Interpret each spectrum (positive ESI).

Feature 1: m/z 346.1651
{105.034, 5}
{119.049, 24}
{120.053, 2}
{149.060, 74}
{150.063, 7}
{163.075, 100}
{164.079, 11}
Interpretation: Tentatively 2-(2-benzoyloxyethoxy)ethyl 4-methylbenzoate, Cc1ccc(C(=O)OCCOCCOC(=O)c2ccccc2)cc1 or a related isomer (C19H20O5, [M+NH4]+). Class: Benzene and substituted derivatives. Retention 244 s.
Assigned peaks: m/z 163.075 C10H11O2+; m/z 149.060 C9H9O2+; m/z 119.049 C8H7O+; m/z 105.034 C7H5O+
Chance of each structure for C19H20O5 [M+NH4]+: 2-(2-benzoyloxyethoxy)ethyl 4-methylbenzoate, Cc1ccc(C(=O)OCCOCCOC(=O)c2ccccc2)cc1: 0.39; Cc1cccc(C(=O)OCCOCCOC(=O)c2ccccc2)c1 (in silico): 0.04; other: 0.57

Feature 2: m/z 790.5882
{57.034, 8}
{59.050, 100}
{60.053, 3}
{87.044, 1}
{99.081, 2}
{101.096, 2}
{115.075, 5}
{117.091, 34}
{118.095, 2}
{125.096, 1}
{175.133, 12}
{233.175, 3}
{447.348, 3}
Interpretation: Likely CC(O)COC(C)COC(C)COC(C)COC(C)COC(C)COC(C)COC(C)COC(C)COC(C)COC(C)COC(C)COC(C)CO (C39H80O14, [M+NH4]+). Class: Organooxygen compounds. Retention 244 s.
Assigned peaks: m/z 175.133 C9H19O3+; m/z 117.091 C6H13O2+; m/z 115.075 C6H11O2+; m/z 59.050 C3H7O+; m/z 57.034 C3H5O+
Chance of each structure for C39H80O14 [M+NH4]+: CC(O)COC(C)COC(C)COC(C)COC(C)COC(C)COC(C)COC(C)COC(C)COC(C)COC(C)COC(C)COC(C)CO: 0.77; other: 0.23

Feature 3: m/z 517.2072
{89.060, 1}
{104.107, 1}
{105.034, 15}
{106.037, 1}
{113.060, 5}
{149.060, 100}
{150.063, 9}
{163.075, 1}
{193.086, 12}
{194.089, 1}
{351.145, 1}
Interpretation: Tentative composition C27H33O10+. Class: Benzene and substituted derivatives. Retention 245 s.
Assigned peaks: m/z 193.086 C11H13O3+; m/z 149.060 C9H9O2+; m/z 113.060 C6H9O2+; m/z 105.034 C7H5O+

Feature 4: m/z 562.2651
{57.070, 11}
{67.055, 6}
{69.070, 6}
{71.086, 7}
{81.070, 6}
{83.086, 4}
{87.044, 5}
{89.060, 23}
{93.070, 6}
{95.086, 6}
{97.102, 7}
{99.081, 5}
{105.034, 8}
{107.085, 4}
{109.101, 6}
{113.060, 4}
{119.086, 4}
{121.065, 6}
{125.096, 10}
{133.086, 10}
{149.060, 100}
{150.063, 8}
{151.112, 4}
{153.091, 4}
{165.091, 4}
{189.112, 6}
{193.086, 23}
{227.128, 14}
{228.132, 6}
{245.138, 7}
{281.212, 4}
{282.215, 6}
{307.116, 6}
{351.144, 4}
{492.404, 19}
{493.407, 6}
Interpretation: Tentative composition C29H40NO10+. Retention 245 s.
Assigned peaks: m/z 307.116 C16H19O6+; m/z 281.212 C17H29O3+; m/z 245.138 C12H21O5+; m/z 227.128 C12H19O4+; m/z 193.086 C11H13O3+; m/z 189.112 C9H17O4+; m/z 151.112 C10H15O+; m/z 149.060 C9H9O2+; m/z 133.086 C6H13O3+; m/z 125.096 C8H13O+; m/z 121.065 C8H9O+; m/z 119.086 C9H11+; m/z 113.060 C6H9O2+; m/z 109.101 C8H13+; m/z 105.034 C7H5O+; m/z 99.081 C6H11O+; m/z 97.102 C7H13+; m/z 95.086 C7H11+; m/z 93.070 C7H9+; m/z 89.060 C4H9O2+; m/z 87.044 C4H7O2+; m/z 83.086 C6H11+; m/z 81.070 C6H9+; m/z 71.086 C5H11+; m/z 69.070 C5H9+; m/z 67.055 C5H7+; m/z 57.070 C4H9+

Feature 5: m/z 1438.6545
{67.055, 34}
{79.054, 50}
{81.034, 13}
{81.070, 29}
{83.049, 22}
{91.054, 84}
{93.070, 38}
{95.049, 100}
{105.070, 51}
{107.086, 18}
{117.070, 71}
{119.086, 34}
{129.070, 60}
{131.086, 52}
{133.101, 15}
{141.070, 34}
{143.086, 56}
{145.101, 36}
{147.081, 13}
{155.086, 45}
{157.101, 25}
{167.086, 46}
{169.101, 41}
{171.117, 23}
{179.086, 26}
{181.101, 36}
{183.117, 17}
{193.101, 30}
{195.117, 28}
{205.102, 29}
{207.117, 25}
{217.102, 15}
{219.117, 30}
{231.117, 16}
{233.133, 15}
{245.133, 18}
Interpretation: Small ions: 171.117 C13H15+, 169.101 C13H13+, 157.101 C12H13+, 155.086 C12H11+, 145.101 C11H13+, 143.086 C11H11+, 141.070 C11H9+, 133.101 C10H13+, 131.086 C10H11+, 129.070 C10H9+, 119.086 C9H11+, 117.070 C9H9+, 107.086 C8H11+, 105.070 C8H9+, 93.070 C7H9+, 91.054 C7H7+, 81.070 C6H9+, 79.054 C6H7+, 67.055 C5H7+. Often a marker: 91.054 (benzyl or tropylium); isomers are possible. No confident formula. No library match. Retention 245 s.

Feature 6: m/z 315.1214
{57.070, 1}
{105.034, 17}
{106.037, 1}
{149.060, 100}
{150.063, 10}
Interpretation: Likely Diethylene glycol dibenzoate, O=C(OCCOCCOC(=O)c1ccccc1)c1ccccc1 (C18H18O5, [M+H]+). Retention 245 s.
Assigned peaks: m/z 149.060 C9H9O2+; m/z 105.034 C7H5O+ benzoyl
Chance of each structure for C18H18O5 [M+H]+: Diethylene glycol dibenzoate, O=C(OCCOCCOC(=O)c1ccccc1)c1ccccc1: 0.84; other: 0.16

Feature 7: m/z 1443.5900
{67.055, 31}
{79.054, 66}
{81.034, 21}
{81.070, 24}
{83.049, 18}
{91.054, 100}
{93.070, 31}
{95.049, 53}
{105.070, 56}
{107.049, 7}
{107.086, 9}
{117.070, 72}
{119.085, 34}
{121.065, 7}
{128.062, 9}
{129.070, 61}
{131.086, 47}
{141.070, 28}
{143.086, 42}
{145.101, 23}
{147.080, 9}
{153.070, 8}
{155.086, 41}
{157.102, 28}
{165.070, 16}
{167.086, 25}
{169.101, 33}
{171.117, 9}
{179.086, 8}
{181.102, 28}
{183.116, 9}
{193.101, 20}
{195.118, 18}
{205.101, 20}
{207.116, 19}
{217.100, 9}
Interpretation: Small ions: 171.117 C13H15+, 169.101 C13H13+, 157.102 C12H13+, 155.086 C12H11+, 145.101 C11H13+, 143.086 C11H11+, 141.070 C11H9+, 131.086 C10H11+, 129.070 C10H9+, 119.085 C9H11+, 117.070 C9H9+, 107.086 C8H11+, 105.070 C8H9+, 93.070 C7H9+, 91.054 C7H7+, 81.070 C6H9+, 79.054 C6H7+, 67.055 C5H7+. Often a marker: 91.054 (benzyl or tropylium); isomers are possible. No confident formula. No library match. Retention 245 s.

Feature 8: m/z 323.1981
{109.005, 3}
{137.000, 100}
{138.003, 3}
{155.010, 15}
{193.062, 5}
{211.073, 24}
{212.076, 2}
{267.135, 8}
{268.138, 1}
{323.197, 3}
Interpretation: Likely butyl 3-dibutoxyphosphorylpropanoate, CCCCOC(=O)CCP(=O)(OCCCC)OCCCC (C15H31O5P, [M+H]+). Class: Organic phosphonic acids and derivatives. Retention 246 s.
Assigned peaks: m/z 323.197 C15H32O5P+ (precursor); m/z 267.135 C11H24O5P+; m/z 211.073 C7H16O5P+; m/z 193.062 C7H14O4P+; m/z 155.010 C3H8O5P+; m/z 137.000 C3H6O4P+
Chance of each structure for C15H31O5P [M+H]+: butyl 3-dibutoxyphosphorylpropanoate, CCCCOC(=O)CCP(=O)(OCCCC)OCCCC: 0.73; other: 0.27

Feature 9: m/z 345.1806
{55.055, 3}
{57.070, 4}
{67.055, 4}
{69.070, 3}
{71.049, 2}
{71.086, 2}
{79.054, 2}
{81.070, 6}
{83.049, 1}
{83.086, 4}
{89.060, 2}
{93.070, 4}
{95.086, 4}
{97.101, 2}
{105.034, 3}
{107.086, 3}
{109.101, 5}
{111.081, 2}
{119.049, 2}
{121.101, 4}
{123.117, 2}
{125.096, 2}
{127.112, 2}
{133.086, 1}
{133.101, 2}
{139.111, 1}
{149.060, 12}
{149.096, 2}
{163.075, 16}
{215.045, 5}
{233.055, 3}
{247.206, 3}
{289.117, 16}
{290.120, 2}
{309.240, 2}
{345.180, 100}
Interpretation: Neutral losses: C4H8 to 289.117. Candidate ion formulas, none certain: C19H25N2O4+ (score 0.60, explains 96%). Top candidate: [M+H]+ of C19H24N2O4. Assuming C19H25N2O4+: assigned ions: 289.117 C15H17N2O4+, 233.055 C11H9N2O4+, 215.045 C11H7N2O3+, 163.075 C10H11O2+, 149.096 C10H13O+, 149.060 C9H9O2+, 139.111 C9H15O+, 133.101 C10H13+, 127.112 C8H15O+, 125.096 C8H13O+, 123.117 C9H15+, 121.101 C9H13+, 119.049 C8H7O+, 111.081 C7H11O+, 109.101 C8H13+, 107.086 C8H11+, 105.034 C7H5O+, 97.101 C7H13+, 95.086 C7H11+, 93.070 C7H9+, 83.086 C6H11+, 83.049 C5H7O+, 81.070 C6H9+, 79.054 C6H7+, 71.086 C5H11+, 71.049 C4H7O+, 69.070 C5H9+, 67.055 C5H7+, 57.070 C4H9+, 55.055 C4H7+. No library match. Retention 246 s.

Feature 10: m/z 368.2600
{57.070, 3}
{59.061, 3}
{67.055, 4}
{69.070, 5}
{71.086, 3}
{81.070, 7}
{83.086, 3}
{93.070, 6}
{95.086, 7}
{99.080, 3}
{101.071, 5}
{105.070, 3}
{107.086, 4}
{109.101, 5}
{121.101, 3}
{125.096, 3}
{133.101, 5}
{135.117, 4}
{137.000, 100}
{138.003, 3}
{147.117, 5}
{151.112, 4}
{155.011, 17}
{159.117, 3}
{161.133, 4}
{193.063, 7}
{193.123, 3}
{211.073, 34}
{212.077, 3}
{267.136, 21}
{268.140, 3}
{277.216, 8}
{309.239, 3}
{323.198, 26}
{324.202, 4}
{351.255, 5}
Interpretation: Small ions: 109.101 C8H13+, 95.086 C7H11+, 93.070 C7H9+, 81.070 C6H9+. No confident formula. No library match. Retention 247 s.

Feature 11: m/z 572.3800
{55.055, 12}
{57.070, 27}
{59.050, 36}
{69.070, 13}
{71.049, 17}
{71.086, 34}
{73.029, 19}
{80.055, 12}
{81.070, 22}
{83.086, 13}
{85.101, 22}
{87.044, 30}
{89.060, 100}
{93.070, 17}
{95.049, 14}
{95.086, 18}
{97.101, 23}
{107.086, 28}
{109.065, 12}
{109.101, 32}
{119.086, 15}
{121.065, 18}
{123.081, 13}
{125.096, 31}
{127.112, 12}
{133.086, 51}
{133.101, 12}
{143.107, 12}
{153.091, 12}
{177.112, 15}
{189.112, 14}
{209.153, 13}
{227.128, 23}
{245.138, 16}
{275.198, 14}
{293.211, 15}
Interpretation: Tentative composition C30H54NO9+. This ion alone may not settle the call. Retention 248 s.
Assigned peaks: m/z 293.211 C18H29O3+; m/z 245.138 C12H21O5+; m/z 227.128 C12H19O4+; m/z 209.153 C13H21O2+; m/z 189.112 C9H17O4+; m/z 177.112 C8H17O4+; m/z 153.091 C9H13O2+; m/z 143.107 C8H15O2+; m/z 133.101 C10H13+; m/z 133.086 C6H13O3+; m/z 127.112 C8H15O+; m/z 125.096 C8H13O+; m/z 123.081 C8H11O+; m/z 121.065 C8H9O+; m/z 119.086 C9H11+; m/z 109.101 C8H13+; m/z 109.065 C7H9O+; m/z 107.086 C8H11+; m/z 97.101 C7H13+; m/z 95.086 C7H11+; m/z 95.049 C6H7O+; m/z 93.070 C7H9+; m/z 89.060 C4H9O2+; m/z 87.044 C4H7O2+; m/z 85.101 C6H13+; m/z 83.086 C6H11+; m/z 81.070 C6H9+; m/z 73.029 C3H5O2+; m/z 71.086 C5H11+; m/z 71.049 C4H7O+; m/z 69.070 C5H9+; m/z 59.050 C3H7O+; m/z 57.070 C4H9+; m/z 55.055 C4H7+

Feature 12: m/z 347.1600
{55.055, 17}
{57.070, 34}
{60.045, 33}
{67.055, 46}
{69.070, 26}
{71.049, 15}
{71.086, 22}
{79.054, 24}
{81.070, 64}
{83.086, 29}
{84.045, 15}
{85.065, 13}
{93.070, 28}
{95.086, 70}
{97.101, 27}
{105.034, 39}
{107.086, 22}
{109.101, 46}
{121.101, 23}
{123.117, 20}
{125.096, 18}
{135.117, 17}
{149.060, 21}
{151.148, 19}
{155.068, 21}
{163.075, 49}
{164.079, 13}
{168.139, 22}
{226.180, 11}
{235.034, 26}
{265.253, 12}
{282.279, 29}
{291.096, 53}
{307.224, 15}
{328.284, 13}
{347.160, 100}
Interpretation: Tentative composition C14H29NaO6P+. Retention 249 s.
Assigned peaks: m/z 347.160 C14H29NaO6P+ (precursor); m/z 291.096 C10H21NaO6P+; m/z 235.034 C6H13NaO6P+; m/z 163.075 C10H11O2+; m/z 155.068 C6H12NaO3+; m/z 151.148 C11H19+; m/z 149.060 C9H9O2+; m/z 135.117 C10H15+; m/z 125.096 C8H13O+; m/z 123.117 C9H15+; m/z 121.101 C9H13+; m/z 109.101 C8H13+; m/z 107.086 C8H11+; m/z 105.034 C7H5O+; m/z 97.101 C7H13+; m/z 95.086 C7H11+; m/z 93.070 C7H9+; m/z 85.065 C5H9O+; m/z 83.086 C6H11+; m/z 81.070 C6H9+; m/z 79.054 C6H7+; m/z 71.086 C5H11+; m/z 71.049 C4H7O+; m/z 69.070 C5H9+; m/z 67.055 C5H7+; m/z 57.070 C4H9+; m/z 55.055 C4H7+
Chance of each structure for C14H29O6P [M+Na]+: CCCCOC(=O)COP(=O)(OCCCC)OCCCC (in silico): 0.13; other: 0.87

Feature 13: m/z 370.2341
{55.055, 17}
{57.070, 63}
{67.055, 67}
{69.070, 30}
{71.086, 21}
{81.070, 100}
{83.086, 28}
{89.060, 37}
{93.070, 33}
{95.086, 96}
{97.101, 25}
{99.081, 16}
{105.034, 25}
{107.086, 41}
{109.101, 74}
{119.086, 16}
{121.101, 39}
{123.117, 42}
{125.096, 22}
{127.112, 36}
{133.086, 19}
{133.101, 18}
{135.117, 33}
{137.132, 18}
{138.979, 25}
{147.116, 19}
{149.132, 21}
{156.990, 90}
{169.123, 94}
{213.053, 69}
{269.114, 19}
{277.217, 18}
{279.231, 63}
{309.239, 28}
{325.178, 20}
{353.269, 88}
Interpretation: Neutral losses: C2H7N to 325.178. Small ions: 149.132 C11H17+, 147.116 C11H15+, 137.132 C10H17+, 135.117 C10H15+, 133.101 C10H13+, 123.117 C9H15+, 121.101 C9H13+, 119.086 C9H11+, 109.101 C8H13+, 107.086 C8H11+, 97.101 C7H13+, 95.086 C7H11+, 93.070 C7H9+, 89.060 C4H9O2+, 83.086 C6H11+, 81.070 C6H9+, 71.086 C5H11+, 69.070 C5H9+, 67.055 C5H7+, 57.070 C4H9+, 55.055 C4H7+. Often a marker: 89.060 (polyethylene glycol unit); isomers are possible. Candidate ion formulas, none certain: C18H32N3O5+ (score 0.10, explains 82%). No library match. Retention 250 s.

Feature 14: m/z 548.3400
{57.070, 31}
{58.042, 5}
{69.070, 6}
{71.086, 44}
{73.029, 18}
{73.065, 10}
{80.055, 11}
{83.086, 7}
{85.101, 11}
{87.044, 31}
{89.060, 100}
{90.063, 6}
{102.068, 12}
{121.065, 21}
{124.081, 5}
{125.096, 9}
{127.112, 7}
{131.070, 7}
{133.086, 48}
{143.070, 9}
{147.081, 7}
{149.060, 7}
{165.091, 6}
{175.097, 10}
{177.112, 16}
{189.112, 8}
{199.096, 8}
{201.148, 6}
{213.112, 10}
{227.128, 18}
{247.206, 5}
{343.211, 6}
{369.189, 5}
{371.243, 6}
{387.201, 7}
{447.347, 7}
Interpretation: C27H50NO10+; most likely C27H46O10 as [M+NH4]+. No structure assigned. Retention 250 s.
Assigned peaks: m/z 387.201 C19H31O8+; m/z 371.243 C20H35O6+; m/z 343.211 C18H31O6+; m/z 247.206 C17H27O+; m/z 227.128 C12H19O4+; m/z 213.112 C11H17O4+; m/z 201.148 C11H21O3+; m/z 199.096 C10H15O4+; m/z 189.112 C9H17O4+; m/z 177.112 C8H17O4+; m/z 175.097 C8H15O4+; m/z 165.091 C10H13O2+; m/z 149.060 C9H9O2+; m/z 147.081 C10H11O+; m/z 143.070 C7H11O3+; m/z 133.086 C6H13O3+; m/z 131.070 C6H11O3+; m/z 127.112 C8H15O+; m/z 125.096 C8H13O+; m/z 121.065 C8H9O+; m/z 89.060 C4H9O2+; m/z 87.044 C4H7O2+; m/z 85.101 C6H13+; m/z 83.086 C6H11+; m/z 73.065 C4H9O+; m/z 73.029 C3H5O2+; m/z 71.086 C5H11+; m/z 69.070 C5H9+; m/z 57.070 C4H9+

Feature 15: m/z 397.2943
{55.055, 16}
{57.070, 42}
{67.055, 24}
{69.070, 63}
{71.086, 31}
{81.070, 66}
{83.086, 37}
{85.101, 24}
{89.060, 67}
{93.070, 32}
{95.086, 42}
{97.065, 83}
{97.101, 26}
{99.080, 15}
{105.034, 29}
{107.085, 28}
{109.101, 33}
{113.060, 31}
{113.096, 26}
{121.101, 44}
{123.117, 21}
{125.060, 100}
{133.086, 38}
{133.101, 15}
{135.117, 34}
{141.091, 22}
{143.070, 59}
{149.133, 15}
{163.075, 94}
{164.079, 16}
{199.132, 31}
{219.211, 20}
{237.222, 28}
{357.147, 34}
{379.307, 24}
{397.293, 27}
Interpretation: Tentative composition C23H41O5+. Retention 251 s.
Assigned peaks: m/z 397.293 C23H41O5+ (precursor); m/z 237.222 C16H29O+; m/z 219.211 C16H27+; m/z 199.132 C11H19O3+; m/z 163.075 C10H11O2+; m/z 149.133 C11H17+; m/z 143.070 C7H11O3+; m/z 141.091 C8H13O2+; m/z 135.117 C10H15+; m/z 133.101 C10H13+; m/z 125.060 C7H9O2+; m/z 123.117 C9H15+; m/z 121.101 C9H13+; m/z 113.096 C7H13O+; m/z 113.060 C6H9O2+; m/z 109.101 C8H13+; m/z 107.085 C8H11+; m/z 105.034 C7H5O+; m/z 99.080 C6H11O+; m/z 97.101 C7H13+; m/z 97.065 C6H9O+; m/z 95.086 C7H11+; m/z 93.070 C7H9+; m/z 85.101 C6H13+; m/z 83.086 C6H11+; m/z 81.070 C6H9+; m/z 71.086 C5H11+; m/z 69.070 C5H9+; m/z 67.055 C5H7+; m/z 57.070 C4H9+; m/z 55.055 C4H7+

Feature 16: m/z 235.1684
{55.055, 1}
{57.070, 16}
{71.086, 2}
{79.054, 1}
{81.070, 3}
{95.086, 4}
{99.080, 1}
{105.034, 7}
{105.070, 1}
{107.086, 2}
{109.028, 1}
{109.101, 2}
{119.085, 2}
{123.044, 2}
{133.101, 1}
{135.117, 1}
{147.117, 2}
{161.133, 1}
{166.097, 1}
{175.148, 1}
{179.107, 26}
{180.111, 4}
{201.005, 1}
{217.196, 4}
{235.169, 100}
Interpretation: Likely 3,5-Ditert-butyl-4-hydroxybenzaldehyde, CC(C)(C)c1cc(C=O)cc(C(C)(C)C)c1O (C15H22O2, [M+H]+). Retention 251 s.
Assigned peaks: m/z 235.169 C15H23O2+ (precursor); m/z 179.107 C11H15O2+; m/z 147.117 C11H15+; m/z 133.101 C10H13+; m/z 123.044 C7H7O2+; m/z 119.085 C9H11+; m/z 109.101 C8H13+; m/z 107.086 C8H11+; m/z 105.034 C7H5O+ benzoyl; m/z 95.086 C7H11+; m/z 81.070 C6H9+; m/z 71.086 C5H11+; m/z 57.070 C4H9+
Chance of each structure for C15H22O2 [M+H]+: 3,5-Ditert-butyl-4-hydroxybenzaldehyde, CC(C)(C)c1cc(C=O)cc(C(C)(C)C)c1O: 0.81; 3,5-Di-tert-butylsalicylaldehyde, CC(C)(C)c1cc(C=O)c(O)c(C(C)(C)C)c1: 0.06; other: 0.13

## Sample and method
Organism: Homo sapiens
Instrument: Q Exactive
Material: feces
Method: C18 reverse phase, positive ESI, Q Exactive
Extract: ethanol-water (9:1)
Time: day 1
Keywords: SEED, untargeted metabolomics, fecal
